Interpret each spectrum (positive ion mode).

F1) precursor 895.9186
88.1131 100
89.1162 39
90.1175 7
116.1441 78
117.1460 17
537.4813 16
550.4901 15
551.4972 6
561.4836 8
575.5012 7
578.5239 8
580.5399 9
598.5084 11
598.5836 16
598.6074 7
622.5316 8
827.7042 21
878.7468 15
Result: Low-mass fragments fit 116.1441 C7H18N+, 88.1131 C5H14N+. No confident formula. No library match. Retention 10.2 min.

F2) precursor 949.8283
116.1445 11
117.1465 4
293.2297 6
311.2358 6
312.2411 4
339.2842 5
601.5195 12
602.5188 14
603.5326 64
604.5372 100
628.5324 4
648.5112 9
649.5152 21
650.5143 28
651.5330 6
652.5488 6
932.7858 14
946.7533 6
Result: Low-mass fragments fit 116.1445 C7H18N+. No confident formula. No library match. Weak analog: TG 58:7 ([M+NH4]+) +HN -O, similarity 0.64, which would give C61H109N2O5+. Retention 10.3 min.

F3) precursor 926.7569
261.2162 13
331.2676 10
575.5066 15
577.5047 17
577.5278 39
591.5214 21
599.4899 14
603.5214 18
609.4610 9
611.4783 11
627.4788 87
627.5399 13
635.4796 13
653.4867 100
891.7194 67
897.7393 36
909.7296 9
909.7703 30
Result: Tentative composition C54H105NO8P+. Retention 9.4 min.

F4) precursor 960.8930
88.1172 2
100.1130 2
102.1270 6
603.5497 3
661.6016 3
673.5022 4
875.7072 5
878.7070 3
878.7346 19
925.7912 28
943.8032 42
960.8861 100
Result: Tentative composition C61H118NO6+. Retention 17.1 min.

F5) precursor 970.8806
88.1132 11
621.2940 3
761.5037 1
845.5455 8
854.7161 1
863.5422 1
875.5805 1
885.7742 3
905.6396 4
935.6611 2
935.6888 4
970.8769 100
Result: Tentative composition C62H116NO6+. Retention 14.1 min.

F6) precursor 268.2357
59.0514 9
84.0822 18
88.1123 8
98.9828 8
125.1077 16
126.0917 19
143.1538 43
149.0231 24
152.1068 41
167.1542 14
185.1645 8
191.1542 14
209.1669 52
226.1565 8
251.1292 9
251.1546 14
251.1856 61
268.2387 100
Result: Low-mass fragments fit 143.1538 C8H19N2+, 88.1123 C5H14N+. No confident formula. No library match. Retention 17.5 min.

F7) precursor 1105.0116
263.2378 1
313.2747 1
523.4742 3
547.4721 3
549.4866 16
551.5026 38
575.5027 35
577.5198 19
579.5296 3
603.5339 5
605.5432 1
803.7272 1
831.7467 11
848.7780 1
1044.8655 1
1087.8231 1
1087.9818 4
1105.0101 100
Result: Ion formula C69H134NO8+; adduct and structure open. Retention 11.3 min.

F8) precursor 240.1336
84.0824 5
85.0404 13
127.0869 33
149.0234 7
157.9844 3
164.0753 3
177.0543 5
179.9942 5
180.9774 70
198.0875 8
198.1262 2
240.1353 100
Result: Precursor loses C3H6 to 198.0875. Low-mass fragments fit 85.0404 C3H5N2O+. No confident formula. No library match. Retention 17.3 min.

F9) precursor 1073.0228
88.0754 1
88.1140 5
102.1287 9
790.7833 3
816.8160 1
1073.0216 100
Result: Low-mass fragments fit 102.1287 C6H16N+, 88.0754 C4H10NO+. No confident formula. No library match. Retention 11.6 min.

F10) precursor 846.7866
254.2800 2
263.2392 5
265.2616 2
319.2648 2
339.3085 2
547.4762 39 C35H63O4+
549.4938 52
561.4949 14
563.5219 9
573.4899 39
575.5032 100 C37H67O4+
577.4952 4
589.5219 55 C38H69O4+
601.5203 26
603.5355 3
603.5490 5
829.7241 13
829.7677 2
Result: Tentative composition C54H104NO5+. Retention 10.7 min.

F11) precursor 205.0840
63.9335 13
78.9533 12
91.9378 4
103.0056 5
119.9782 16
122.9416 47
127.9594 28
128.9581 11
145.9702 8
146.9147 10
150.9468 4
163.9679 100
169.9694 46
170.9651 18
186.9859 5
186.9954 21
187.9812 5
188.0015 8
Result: Reads as inorganic or metal-containing ion. Retention 11.9 min.

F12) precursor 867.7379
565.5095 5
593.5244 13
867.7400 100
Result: Ion formula C54H100NaO6+; adduct and structure open. This ion alone may not settle the call. Retention 10.5 min.

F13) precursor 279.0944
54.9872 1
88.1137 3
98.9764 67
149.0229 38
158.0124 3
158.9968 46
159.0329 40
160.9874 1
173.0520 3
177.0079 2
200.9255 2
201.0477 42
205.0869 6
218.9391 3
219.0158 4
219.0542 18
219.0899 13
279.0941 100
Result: Ion formula C18H16OP+; adduct and structure open. Some main peaks are unassigned, so the spectrum may be mixed. Retention 15.7 min.

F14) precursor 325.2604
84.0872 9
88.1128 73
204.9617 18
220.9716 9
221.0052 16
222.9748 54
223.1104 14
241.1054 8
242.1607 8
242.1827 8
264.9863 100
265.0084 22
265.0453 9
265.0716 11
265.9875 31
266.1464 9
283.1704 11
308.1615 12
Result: Low-mass fragments fit 88.1128 C5H14N+. No confident formula. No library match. Retention 15.4 min.

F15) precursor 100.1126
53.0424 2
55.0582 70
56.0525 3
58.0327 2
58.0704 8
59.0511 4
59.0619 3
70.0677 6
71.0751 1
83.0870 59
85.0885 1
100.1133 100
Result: Ion formula C6H14N+; adduct and structure open. Retention 14.7 min.

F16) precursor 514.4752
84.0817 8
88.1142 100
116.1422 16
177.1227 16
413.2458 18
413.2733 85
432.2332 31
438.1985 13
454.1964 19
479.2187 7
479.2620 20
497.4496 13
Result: Precursor loses NH3 to 497.4496. Low-mass fragments fit 84.0817 C5H10N+. No confident formula. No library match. Retention 13.5 min.

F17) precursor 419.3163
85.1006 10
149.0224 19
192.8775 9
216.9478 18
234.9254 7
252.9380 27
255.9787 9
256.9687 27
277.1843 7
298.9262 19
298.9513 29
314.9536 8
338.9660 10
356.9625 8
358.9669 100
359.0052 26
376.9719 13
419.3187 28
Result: Tentative composition C26H43O4+. Some main peaks are unassigned, so the spectrum may be mixed. Retention 18.2 min.

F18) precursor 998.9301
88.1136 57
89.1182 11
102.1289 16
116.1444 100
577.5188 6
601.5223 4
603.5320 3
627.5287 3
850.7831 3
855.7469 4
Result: Low-mass fragments fit 116.1444 C7H18N+, 102.1289 C6H16N+. No confident formula. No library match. Retention 10.5 min.

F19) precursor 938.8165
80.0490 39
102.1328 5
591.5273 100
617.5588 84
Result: Tentative composition C60H108NO6+. Likely class: Glycerolipids. Retention 10.5 min.

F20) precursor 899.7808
74.0983 13
277.2159 10 C18H29O2+
600.5264 7
602.5239 14
603.5335 58
605.5389 10
605.5613 12 C38H73N2O3+
615.4980 59 C39H67O5+
616.5061 21 C39H68O5+•
617.5152 100 C39H69O5+
618.5137 17 C38H68NO5+
619.5179 15
643.5240 6
881.7379 7
881.8105 7
882.6901 7
882.7290 13
882.7914 18
Result: Tentative composition C56H103N2O6+. This ion alone may not settle the call. Retention 9.7 min.

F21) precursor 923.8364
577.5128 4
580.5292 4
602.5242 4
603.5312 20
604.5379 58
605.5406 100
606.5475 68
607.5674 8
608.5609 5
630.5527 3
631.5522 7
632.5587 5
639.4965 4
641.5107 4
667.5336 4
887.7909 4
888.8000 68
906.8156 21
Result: Precursor loses NH3 to 906.8156, H2O + NH3 to 888.8000. No confident formula. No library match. Retention 9.6 min.

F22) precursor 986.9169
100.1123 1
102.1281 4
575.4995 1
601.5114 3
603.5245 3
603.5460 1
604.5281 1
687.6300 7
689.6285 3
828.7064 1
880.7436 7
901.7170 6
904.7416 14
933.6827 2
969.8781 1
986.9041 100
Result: Low-mass fragments fit 102.1281 C6H16N+, 100.1123 C6H14N+. No confident formula. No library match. Retention 13.2 min.

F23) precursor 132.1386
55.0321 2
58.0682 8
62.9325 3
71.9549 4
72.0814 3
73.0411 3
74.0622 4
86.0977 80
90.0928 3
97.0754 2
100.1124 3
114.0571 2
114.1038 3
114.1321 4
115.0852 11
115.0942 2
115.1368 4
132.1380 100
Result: Tentative composition C7H18NO+. The call may need more than this one scan. Retention 18.7 min.

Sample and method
Run type: pooled QC
Method: positive ion mode
Title: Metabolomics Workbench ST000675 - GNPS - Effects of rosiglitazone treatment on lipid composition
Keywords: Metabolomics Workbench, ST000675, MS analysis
